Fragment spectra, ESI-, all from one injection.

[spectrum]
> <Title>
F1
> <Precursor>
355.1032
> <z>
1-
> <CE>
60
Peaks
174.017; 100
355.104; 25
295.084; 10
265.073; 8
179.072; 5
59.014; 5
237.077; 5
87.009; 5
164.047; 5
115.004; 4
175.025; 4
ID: Ion C16H19O9-, likely [M-H]- of C16H20O9; structure open. RT = 268 s.
Annotated peaks: 355.104: C16H19O9- (precursor); 265.073: C13H13O6-; 237.077: C12H13O5-; 179.072: C10H11O3-; 175.025: C6H7O6-; 174.017: C6H6O6-•; 115.004: C4H3O4-; 87.009: C3H3O3-; 59.014: C2H3O2-

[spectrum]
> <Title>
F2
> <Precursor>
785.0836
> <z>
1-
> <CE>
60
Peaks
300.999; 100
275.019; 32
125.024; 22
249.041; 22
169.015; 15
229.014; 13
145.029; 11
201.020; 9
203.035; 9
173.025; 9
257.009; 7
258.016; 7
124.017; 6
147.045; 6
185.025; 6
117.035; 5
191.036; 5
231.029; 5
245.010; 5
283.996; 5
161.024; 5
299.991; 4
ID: Ion C34H25O22-, likely [M-H]- of C34H26O22; structure open. Likely class: Tannins. RT = 249 s.
Ranked candidates for C34H26O22 [M-H]-: Tellimagrandin I, O=CC(OC(=O)c1cc(O)c(O)c(O)c1)C(OC(=O)c1cc(O)c(O)c(O)c1)C1OC(=O)c2cc(O)c(O)c(O)c2-c2c(cc(O)c(O)c2O)C(=O)OCC1O: 0.09; O=C(OCC1OC(OC(=O)c2cc(O)c(O)c(O)c2)C(O)C2OC(=O)c3cc(O)c(O)c(O)c3-c3c(cc(O)c(O)c3O)C(=O)OC12)c1cc(O)c(O)c(O)c1: 0.06; something else: 0.85
Annotated peaks: 275.019: C13H7O7-; 249.041: C12H9O6-; 231.029: C12H7O5-; 203.035: C11H7O4-; 191.036: C10H7O4-; 169.015: C7H5O5-; 161.024: C9H5O3-; 147.045: C9H7O2-; 145.029: C9H5O2-; 125.024: C6H5O3-; 117.035: C8H5O-

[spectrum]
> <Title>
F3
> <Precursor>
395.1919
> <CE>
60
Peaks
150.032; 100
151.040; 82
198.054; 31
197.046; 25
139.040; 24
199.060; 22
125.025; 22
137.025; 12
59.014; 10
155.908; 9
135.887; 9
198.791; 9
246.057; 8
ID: Best ion formula, uncertain: C17H31O10-. This scan alone may not settle the call. RT = 267 s.
Annotated peaks: 199.060: C9H11O5-; 198.054: C9H10O5-•; 197.046: C9H9O5-; 151.040: C8H7O3-; 150.032: C8H6O3-•; 139.040: C7H7O3-; 137.025: C7H5O3-; 125.025: C6H5O3-; 59.014: C2H3O2-

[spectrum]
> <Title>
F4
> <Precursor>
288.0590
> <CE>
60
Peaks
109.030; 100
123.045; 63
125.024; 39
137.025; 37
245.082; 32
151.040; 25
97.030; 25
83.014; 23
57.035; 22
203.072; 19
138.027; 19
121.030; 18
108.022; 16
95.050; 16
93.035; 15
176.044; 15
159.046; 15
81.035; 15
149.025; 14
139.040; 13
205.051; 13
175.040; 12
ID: Ion C15H11O6-, likely [M-H]- of C15H12O6; structure open. The selected precursor is its M+1 isotope peak. RT = 242 s

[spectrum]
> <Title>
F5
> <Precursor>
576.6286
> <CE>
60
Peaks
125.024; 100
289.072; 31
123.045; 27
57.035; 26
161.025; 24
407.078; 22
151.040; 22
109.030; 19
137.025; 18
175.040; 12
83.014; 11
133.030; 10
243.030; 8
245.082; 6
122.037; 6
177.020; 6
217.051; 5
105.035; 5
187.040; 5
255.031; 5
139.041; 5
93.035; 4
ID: By mass alone: 125.024 C6H5O3-, 123.045 C7H7O2-, 109.030 C6H5O2-, 83.014 C4H3O2-, 57.035 C3H5O-. RT = 255 s

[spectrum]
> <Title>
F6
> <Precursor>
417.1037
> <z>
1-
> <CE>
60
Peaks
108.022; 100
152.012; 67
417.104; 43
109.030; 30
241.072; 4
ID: [M-H]- of C17H22O12; a weak lead is O=C(O)c1cc(OC2OCC(O)C(O)C2OC2OCC(O)(CO)C2O)ccc1O or something close to it. RT = 258 s.
Ranked candidates for C17H22O12 [M-H]-: O=C(O)c1cc(OC2OCC(O)C(O)C2OC2OCC(O)(CO)C2O)ccc1O: 0.30; something else: 0.70
Annotated peaks: 417.104: C17H21O12- (precursor); 241.072: C11H13O6-; 152.012: C7H4O4-•; 109.030: C6H5O2-; 108.022: C6H4O2-•

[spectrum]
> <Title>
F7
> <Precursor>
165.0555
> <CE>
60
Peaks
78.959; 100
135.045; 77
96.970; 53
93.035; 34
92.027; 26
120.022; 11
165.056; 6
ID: Ion formula C9H9O3-; adduct and structure open. Some main peaks are unassigned, so the spectrum may be mixed. The spectrum may be mixed. RT = 251 s

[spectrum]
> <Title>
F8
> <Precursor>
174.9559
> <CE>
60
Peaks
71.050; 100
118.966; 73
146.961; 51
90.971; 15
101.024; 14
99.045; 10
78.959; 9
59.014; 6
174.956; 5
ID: Likely inorganic or metal-containing ion. This scan alone may not settle the call. RT = 266 s

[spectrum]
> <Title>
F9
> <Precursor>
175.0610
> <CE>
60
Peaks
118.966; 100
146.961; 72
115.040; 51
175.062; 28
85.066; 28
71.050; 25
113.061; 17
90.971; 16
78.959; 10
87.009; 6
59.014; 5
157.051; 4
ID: Ion formula C7H11O5-; adduct and structure open. Some main peaks are unassigned, so the spectrum may be mixed. RT = 261 s

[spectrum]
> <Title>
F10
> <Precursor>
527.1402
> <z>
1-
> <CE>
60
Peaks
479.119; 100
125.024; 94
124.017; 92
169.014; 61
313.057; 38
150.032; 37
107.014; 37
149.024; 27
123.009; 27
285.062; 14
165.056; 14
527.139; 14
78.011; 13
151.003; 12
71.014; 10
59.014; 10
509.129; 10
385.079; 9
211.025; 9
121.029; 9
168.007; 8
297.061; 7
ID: [M-H]- of C23H28O14; a weak lead is COc1cc(C(O)C(CO)OC2OC(COC(=O)c3cc(O)c(O)c(O)c3)C(O)C(O)C2O)ccc1O or something close to it. RT = 249 s.
Annotated peaks: 527.139: C23H27O14- (precursor); 509.129: C23H25O13-; 479.119: C22H23O12-; 313.057: C13H13O9-; 297.061: C13H13O8-; 285.062: C12H13O8-; 211.025: C9H7O6-; 169.014: C7H5O5-; 165.056: C9H9O3-; 150.032: C8H6O3-•; 149.024: C8H5O3-; 125.024: C6H5O3-; 124.017: C6H4O3-•; 121.029: C7H5O2-; 71.014: C3H3O2-; 59.014: C2H3O2-

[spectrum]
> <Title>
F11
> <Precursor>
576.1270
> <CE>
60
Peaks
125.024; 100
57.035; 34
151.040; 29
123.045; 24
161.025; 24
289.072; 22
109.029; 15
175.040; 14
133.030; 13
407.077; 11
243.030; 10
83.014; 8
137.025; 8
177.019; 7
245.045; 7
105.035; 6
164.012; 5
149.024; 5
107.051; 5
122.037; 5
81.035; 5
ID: Likely multiply charged ion. Another ion of the same compound would help confirm this. RT = 254 s

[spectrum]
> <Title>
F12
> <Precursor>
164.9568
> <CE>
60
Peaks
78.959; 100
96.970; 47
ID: Ion CH3NaO6P-, likely [M+Na-2H]- of CH5O6P; structure open. Another ion of the same compound would help confirm this. RT = 245 s.
Annotated peaks: 96.970: H2O4P-; 78.959: O3P-

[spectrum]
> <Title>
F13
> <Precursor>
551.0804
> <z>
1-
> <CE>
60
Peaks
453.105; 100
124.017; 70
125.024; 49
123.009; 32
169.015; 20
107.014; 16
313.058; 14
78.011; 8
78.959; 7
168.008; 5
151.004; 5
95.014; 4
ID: Precursor loses H3PO4 to 453.105. By mass alone: 125.024 C6H5O3-. RT = 260 s

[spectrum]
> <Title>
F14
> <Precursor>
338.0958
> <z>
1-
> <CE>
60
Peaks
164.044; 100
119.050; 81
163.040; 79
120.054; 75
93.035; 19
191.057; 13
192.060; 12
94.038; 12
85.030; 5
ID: Ion formula C16H17O8-; adduct and structure open. The selected precursor is its M+1 isotope peak. RT = 242 s

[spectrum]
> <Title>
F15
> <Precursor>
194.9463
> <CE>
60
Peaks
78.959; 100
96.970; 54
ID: Likely inorganic or metal-containing ion. RT = 251 s

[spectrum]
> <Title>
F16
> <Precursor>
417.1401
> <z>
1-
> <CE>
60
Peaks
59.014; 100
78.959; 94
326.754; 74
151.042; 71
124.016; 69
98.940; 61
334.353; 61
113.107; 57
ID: Best ion formula, uncertain: C18H25O11-. This scan alone may not settle the call. Some main peaks are unassigned, so the spectrum may be mixed. RT = 267 s

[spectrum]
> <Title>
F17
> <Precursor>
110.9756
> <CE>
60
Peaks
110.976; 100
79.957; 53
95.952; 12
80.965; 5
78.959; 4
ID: Likely Methyl bisulfate, COS(=O)(=O)O (CH4O4S, [M-H]-). Likely class: Organic sulfuric acids and derivatives. RT = 242 s.
Ranked candidates for CH4O4S [M-H]-: Methyl bisulfate, COS(=O)(=O)O: 0.81; something else: 0.19
Annotated peaks: 110.976: CH3O4S- (precursor); 80.965: HO3S-

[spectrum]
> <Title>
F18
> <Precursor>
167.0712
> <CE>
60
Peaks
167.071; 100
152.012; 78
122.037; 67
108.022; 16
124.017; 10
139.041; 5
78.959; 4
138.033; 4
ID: Ion C9H11O3-, likely [M-H]- of C9H12O3; structure open. RT = 251 s.
Ranked candidates for C9H12O3 [M-H]-: 4-(3-hydroxypropyl)benzene-1,2-diol, OCCCc1ccc(O)c(O)c1: 0.48; something else: 0.52
Annotated peaks: 167.071: C9H11O3- (precursor); 139.041: C7H7O3-; 124.017: C6H4O3-•; 122.037: C7H6O2-•; 108.022: C6H4O2-•

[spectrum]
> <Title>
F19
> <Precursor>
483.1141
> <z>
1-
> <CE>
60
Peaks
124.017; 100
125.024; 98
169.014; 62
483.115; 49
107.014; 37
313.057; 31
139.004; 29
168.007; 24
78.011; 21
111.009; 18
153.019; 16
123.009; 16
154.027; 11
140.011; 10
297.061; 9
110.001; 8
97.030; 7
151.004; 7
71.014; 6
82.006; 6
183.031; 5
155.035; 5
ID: [M-H]- of C21H24O13; a weak lead is COc1cc(OC2OC(COC(=O)c3cc(O)c(O)c(O)c3)C(O)C(O)C2O)cc(O)c1OC or something close to it. Likely class: Organooxygen compounds. RT = 253 s.
Ranked candidates for C21H24O13 [M-H]-: COc1cc(OC2OC(COC(=O)c3cc(O)c(O)c(O)c3)C(O)C(O)C2O)cc(O)c1OC: 0.07; COc1cc(OC2OC(COC(=O)c3cc(O)c(O)c(O)c3)C(O)C(O)C2O)cc(OC)c1O: 0.03; something else: 0.90
Annotated peaks: 483.115: C21H23O13- (precursor); 313.057: C13H13O9-; 297.061: C13H13O8-; 183.031: C8H7O5-; 169.014: C7H5O5-; 168.007: C7H4O5-•; 155.035: C7H7O4-; 154.027: C7H6O4-•; 153.019: C7H5O4-; 125.024: C6H5O3-; 124.017: C6H4O3-•; 111.009: C5H3O3-; 97.030: C5H5O2-; 71.014: C3H3O2-

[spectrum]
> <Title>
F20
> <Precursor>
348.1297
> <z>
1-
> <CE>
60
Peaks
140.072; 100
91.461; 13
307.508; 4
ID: Ion formula C14H22NO9-; adduct and structure open. RT = 255 s.
Annotated peaks: 140.072: C7H10NO2-

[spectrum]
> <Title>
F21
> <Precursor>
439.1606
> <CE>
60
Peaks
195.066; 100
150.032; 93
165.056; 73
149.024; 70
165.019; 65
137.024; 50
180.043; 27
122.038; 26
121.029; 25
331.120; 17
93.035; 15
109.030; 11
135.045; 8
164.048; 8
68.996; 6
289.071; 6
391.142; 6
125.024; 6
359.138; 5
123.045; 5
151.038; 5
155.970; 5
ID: [M-H]- of C21H28O10; best candidate, uncertain: COc1cc(C(O)C(CO)Oc2c(OC)cc(C(O)C(O)CO)cc2OC)ccc1O. RT = 256 s.
Ranked candidates for C21H28O10 [M-H]-: COc1cc(C(O)C(CO)Oc2c(OC)cc(C(O)C(O)CO)cc2OC)ccc1O: 0.62; something else: 0.38
Annotated peaks: 331.120: C18H19O6-; 195.066: C10H11O4-; 180.043: C9H8O4-•; 165.056: C9H9O3-; 165.019: C8H5O4-; 150.032: C8H6O3-•; 149.024: C8H5O3-; 137.024: C7H5O3-; 135.045: C8H7O2-; 125.024: C6H5O3-; 123.045: C7H7O2-; 122.038: C7H6O2-•; 121.029: C7H5O2-; 109.030: C6H5O2-; 93.035: C6H5O-

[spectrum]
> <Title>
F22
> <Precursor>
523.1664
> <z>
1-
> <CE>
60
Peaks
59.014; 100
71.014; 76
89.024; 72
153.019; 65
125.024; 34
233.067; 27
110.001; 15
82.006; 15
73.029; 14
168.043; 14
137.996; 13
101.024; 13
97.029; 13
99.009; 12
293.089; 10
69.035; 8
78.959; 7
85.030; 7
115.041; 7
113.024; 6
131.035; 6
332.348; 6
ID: [M+HCOO]- of C20H30O13; probably Kelampayoside A, COc1cc(OC2OC(COC3OCC(O)(CO)C3O)C(O)C(O)C2O)cc(OC)c1OC or a near isomer. RT = 268 s.
Annotated peaks: 293.089: C11H17O9-; 233.067: C9H13O7-; 168.043: C8H8O4-•; 153.019: C7H5O4-; 131.035: C5H7O4-; 125.024: C6H5O3-; 115.041: C5H7O3-; 113.024: C5H5O3-; 101.024: C4H5O3-; 99.009: C4H3O3-; 97.029: C5H5O2-; 89.024: C3H5O3-; 85.030: C4H5O2-; 82.006: C4H2O2-•; 73.029: C3H5O2-; 71.014: C3H3O2-; 69.035: C4H5O-; 59.014: C2H3O2-

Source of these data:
Mass spectrometer: Thermo Q Exactive Orbitrap
Run type: pooled QC
Method: negative mode
This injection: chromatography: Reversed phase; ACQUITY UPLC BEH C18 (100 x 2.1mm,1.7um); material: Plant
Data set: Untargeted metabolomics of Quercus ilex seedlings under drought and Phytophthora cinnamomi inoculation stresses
